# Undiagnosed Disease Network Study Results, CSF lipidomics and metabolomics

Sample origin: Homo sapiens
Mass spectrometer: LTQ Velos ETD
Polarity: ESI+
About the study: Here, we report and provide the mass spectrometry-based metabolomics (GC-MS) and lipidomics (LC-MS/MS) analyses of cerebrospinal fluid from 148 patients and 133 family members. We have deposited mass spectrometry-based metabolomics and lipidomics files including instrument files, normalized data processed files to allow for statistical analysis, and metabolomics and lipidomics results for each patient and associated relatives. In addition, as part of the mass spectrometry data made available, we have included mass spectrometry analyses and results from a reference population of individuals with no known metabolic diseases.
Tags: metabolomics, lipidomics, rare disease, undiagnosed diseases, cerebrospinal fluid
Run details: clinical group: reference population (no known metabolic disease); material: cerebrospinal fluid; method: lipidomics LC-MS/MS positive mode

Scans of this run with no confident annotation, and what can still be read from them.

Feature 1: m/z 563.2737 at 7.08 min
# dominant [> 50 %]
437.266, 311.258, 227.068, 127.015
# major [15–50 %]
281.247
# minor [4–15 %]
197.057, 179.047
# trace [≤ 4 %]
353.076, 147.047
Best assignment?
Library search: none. Candidate ion formulas, none certain: C27H44N2NaO7S+ (score 0.12, explains 97%).

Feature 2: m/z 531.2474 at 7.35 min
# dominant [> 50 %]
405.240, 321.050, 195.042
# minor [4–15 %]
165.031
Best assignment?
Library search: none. Candidate ion formulas, none certain: C22H45O10P2+ (score 0.16, explains 100%).

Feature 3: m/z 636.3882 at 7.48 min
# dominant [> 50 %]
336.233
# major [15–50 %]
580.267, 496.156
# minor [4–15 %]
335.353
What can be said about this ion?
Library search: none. Candidate ion formulas, none certain: C38H54NO7+ (score 0.18, explains 49%).

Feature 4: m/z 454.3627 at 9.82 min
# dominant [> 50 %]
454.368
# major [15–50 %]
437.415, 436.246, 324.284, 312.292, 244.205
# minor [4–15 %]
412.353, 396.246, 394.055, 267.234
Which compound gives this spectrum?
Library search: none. No confident formula. Neutral losses: C2H2O to 412.353.

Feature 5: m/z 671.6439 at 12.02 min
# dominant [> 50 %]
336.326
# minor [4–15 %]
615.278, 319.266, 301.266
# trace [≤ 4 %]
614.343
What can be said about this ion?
The ion at 336.326 would be the monomer if this is a proton-bound dimer. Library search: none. Candidate ion formulas, none certain: C44H83N2O2+ (score 0.30, explains 33%).

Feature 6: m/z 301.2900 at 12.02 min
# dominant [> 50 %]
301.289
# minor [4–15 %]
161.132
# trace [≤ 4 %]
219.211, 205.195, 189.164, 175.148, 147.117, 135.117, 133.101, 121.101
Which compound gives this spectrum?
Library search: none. No confident formula. Small ions: 161.132 C12H17+, 147.117 C11H15+, 135.117 C10H15+, 133.101 C10H13+, 121.101 C9H13+.

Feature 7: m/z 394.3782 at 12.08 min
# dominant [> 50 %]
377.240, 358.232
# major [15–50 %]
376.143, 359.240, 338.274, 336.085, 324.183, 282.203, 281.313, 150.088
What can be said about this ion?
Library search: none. No confident formula.

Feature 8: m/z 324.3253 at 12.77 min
# dominant [> 50 %]
324.326 [C21H42NO+ precursor]
# major [15–50 %]
307.299 [C21H39O+ (NH3 lost)], 289.289 [C21H37+ (H2O + NH3 lost)]
# minor [4–15 %]
149.132 [C11H17+], 135.117 [C10H15+], 128.107 [C7H14NO+], 114.091 [C6H12NO+], 111.117 [C8H15+], 97.101 [C7H13+], 95.085 [C7H11+]
Identity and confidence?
Likely formula C21H41NO ([M+H]+, ion C21H42NO+).

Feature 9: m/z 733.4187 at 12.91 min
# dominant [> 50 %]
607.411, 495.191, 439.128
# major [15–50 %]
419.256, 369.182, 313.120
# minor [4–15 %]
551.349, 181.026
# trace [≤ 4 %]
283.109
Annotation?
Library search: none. Candidate ion formulas, none certain: C37H67O10P2+ (score 0.36, explains 100%).

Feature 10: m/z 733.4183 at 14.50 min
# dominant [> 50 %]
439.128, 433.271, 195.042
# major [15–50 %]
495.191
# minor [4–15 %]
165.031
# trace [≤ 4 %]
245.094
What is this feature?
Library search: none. Candidate ion formulas, none certain: C37H67O10P2+ (score 0.35, explains 100%); C42H63NaO7P+ (score 0.10, explains 100%).

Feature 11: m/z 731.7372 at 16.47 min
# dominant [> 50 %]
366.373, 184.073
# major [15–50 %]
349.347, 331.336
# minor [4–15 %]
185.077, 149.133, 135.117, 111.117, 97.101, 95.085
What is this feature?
The ion at 366.373 would be the monomer if this is a proton-bound dimer. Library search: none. No confident formula. Small ions: 135.117 C10H15+, 111.117 C8H15+, 97.101 C7H13+, 95.085 C7H11+.

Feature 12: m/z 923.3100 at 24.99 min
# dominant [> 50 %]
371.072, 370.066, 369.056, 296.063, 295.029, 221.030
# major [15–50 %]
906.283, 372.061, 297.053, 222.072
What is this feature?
Likely siloxane background ion. This scan alone may not settle the call.

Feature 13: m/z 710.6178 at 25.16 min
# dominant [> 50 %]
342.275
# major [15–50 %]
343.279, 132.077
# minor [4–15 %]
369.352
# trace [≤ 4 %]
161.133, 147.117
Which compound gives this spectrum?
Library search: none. Candidate ion formulas, none certain: C45H80N3O3+ (score 0.44, explains 70%).
